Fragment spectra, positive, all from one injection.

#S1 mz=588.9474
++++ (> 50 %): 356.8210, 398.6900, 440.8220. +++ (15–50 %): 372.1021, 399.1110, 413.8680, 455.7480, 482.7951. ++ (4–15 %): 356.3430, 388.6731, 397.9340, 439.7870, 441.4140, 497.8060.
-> Likely inorganic or metal-containing ion. RT = 2841 s

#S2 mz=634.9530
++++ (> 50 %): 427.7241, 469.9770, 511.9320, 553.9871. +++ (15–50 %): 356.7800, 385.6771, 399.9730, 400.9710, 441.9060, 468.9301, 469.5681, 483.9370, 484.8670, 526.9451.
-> Likely inorganic or metal-containing ion. RT = 2841 s

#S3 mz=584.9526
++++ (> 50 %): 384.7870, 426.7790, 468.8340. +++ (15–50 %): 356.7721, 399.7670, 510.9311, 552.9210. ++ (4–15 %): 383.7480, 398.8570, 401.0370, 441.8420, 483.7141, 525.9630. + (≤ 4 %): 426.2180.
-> Likely inorganic or metal-containing ion. RT = 2841 s

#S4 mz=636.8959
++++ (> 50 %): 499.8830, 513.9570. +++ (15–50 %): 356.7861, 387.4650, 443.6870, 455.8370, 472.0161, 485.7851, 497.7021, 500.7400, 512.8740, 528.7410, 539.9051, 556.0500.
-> Likely inorganic or metal-containing ion. RT = 2841 s

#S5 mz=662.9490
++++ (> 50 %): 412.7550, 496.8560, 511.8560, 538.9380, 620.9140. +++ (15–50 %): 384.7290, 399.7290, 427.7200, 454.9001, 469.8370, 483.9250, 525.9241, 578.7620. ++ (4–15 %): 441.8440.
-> Likely inorganic or metal-containing ion. RT = 2842 s

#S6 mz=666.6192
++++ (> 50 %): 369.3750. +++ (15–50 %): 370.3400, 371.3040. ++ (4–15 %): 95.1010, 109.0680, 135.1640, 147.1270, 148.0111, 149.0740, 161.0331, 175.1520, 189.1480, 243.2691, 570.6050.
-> Best ion formula, uncertain: C45H80NO2+. A better scan would help confirm this. RT = 2842 s

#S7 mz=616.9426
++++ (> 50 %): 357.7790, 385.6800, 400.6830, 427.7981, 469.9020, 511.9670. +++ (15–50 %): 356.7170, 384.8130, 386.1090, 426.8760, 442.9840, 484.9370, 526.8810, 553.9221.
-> Likely inorganic or metal-containing ion. RT = 2842 s

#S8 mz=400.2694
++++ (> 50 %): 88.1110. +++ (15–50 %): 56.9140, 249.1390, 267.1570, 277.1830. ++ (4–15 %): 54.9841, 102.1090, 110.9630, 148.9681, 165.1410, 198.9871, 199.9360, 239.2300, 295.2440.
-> Best ion formula, uncertain: C21H38NO6+. RT = 2842 s

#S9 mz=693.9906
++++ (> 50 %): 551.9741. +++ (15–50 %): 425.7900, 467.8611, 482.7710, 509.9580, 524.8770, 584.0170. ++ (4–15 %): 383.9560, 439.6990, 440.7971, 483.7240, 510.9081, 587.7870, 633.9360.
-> Likely inorganic or metal-containing ion. RT = 2842 s

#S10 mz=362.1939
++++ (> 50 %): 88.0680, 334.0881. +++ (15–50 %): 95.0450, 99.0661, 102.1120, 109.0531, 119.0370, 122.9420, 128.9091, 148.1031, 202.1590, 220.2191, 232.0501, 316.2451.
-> Best ion formula, uncertain: C18H29NNaO5+. This ion alone may not settle the call. RT = 2842 s

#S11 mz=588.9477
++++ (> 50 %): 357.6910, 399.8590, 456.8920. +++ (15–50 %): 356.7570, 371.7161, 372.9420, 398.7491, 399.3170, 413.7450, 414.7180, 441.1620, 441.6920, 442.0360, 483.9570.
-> Likely inorganic or metal-containing ion. RT = 2842 s

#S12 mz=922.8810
++++ (> 50 %): 649.6351. +++ (15–50 %): 663.6500, 677.5341. ++ (4–15 %): 81.0470, 85.0620, 95.1100, 509.3300, 523.5300, 537.6230, 551.7801, 601.5231, 607.6581, 635.6330 [C42H83O3+], 677.8830.
-> Best ion formula, uncertain: C58H116NO6+. RT = 2842 s

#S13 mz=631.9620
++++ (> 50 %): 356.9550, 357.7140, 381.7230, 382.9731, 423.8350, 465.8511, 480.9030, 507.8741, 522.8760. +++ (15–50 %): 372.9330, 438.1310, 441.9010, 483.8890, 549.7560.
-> Likely inorganic or metal-containing ion. RT = 2842 s

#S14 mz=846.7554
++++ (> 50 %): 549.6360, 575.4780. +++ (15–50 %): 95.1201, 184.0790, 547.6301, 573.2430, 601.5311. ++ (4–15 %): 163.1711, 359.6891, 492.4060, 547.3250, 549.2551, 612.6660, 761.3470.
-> Best ion formula, uncertain: C53H100NO6+. Some main peaks are unassigned, so the spectrum may be mixed. RT = 2842 s

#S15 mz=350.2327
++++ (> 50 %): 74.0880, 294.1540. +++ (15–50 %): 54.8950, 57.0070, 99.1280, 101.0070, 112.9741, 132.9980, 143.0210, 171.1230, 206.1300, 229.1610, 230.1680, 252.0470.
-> Best ion formula, uncertain: C20H32NO4+. Some main peaks are unassigned, so the spectrum may be mixed. RT = 2843 s

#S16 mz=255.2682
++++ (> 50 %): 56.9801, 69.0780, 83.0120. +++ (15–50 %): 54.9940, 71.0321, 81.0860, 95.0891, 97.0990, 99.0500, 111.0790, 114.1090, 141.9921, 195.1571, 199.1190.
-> No annotation. RT = 2843 s

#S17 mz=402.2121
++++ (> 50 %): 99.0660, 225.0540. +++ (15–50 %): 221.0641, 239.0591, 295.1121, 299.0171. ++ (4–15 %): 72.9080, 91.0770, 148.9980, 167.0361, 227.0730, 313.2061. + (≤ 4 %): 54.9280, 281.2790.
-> Likely siloxane background ion. A better scan would help confirm this. RT = 2843 s

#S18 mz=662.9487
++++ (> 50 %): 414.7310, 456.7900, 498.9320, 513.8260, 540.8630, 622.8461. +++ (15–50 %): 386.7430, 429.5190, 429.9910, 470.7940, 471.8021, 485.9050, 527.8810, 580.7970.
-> Likely inorganic or metal-containing ion. RT = 2843 s

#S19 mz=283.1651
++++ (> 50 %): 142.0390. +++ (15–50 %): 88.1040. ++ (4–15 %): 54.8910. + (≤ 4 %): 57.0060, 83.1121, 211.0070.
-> Best ion formula, uncertain: C14H23N2O4+. A better scan would help confirm this. Some main peaks are unassigned, so the spectrum may be mixed. RT = 2843 s

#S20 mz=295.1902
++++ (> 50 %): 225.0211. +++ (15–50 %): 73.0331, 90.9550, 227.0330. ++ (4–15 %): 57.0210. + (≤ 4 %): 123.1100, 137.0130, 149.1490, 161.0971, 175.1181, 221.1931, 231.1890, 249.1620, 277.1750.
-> Likely siloxane background ion. A better scan would help confirm this. RT = 2843 s

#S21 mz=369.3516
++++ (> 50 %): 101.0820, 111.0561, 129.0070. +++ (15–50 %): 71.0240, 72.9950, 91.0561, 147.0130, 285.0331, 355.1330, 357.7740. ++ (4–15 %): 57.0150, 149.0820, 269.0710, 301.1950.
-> Best ion formula, uncertain: C27H45+. Possibly formed in the source. Some main peaks are unassigned, so the spectrum may be mixed. RT = 2843 s

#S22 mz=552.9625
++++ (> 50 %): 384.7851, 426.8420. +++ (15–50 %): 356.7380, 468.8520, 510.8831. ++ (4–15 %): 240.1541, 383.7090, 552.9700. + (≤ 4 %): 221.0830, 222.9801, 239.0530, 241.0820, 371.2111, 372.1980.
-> Likely inorganic or metal-containing ion. RT = 2843 s

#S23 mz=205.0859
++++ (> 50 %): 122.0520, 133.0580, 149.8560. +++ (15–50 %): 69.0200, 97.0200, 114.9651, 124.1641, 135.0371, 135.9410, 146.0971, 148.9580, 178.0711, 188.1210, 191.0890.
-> Best ion formula, uncertain: C12H13O3+. Some main peaks are unassigned, so the spectrum may be mixed. RT = 2843 s

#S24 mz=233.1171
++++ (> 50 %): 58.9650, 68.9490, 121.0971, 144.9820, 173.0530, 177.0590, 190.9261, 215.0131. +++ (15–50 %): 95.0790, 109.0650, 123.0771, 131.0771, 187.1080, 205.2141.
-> Best ion formula, uncertain: C14H17O3+. Some main peaks are unassigned, so the spectrum may be mixed. RT = 2844 s

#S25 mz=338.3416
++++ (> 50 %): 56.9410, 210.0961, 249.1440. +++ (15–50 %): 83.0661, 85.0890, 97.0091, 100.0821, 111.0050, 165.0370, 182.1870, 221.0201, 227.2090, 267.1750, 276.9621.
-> Not annotated. RT = 2844 s

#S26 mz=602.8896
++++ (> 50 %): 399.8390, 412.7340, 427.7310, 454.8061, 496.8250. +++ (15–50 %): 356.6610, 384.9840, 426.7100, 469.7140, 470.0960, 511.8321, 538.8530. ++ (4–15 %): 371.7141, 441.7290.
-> Likely inorganic or metal-containing ion. RT = 2844 s

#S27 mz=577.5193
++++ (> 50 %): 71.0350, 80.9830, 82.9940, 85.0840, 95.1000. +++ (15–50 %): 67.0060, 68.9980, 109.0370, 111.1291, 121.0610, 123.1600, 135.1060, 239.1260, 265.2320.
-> No confident match or formula. RT = 2844 s

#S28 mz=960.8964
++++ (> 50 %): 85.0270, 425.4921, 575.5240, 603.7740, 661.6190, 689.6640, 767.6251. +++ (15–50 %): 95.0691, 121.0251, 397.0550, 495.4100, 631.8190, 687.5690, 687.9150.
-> Best ion formula, uncertain: C61H118NO6+. RT = 2844 s

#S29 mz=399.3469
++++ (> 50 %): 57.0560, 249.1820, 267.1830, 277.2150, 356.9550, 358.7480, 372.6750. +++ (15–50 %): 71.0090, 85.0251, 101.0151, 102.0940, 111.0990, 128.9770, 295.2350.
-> Best ion formula, uncertain: C24H47O4+. Some main peaks are unassigned, so the spectrum may be mixed. RT = 2844 s

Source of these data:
Sample origin: Homo sapiens
Mass spectrometer: Orbitrap Eclipse
Study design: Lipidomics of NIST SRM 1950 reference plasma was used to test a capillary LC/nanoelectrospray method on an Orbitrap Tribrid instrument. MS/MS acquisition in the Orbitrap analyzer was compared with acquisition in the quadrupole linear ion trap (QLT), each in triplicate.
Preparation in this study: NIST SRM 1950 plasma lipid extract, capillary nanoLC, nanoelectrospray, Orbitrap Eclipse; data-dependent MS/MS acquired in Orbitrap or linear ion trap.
Method: MS/MS in quadrupole linear ion trap
Material: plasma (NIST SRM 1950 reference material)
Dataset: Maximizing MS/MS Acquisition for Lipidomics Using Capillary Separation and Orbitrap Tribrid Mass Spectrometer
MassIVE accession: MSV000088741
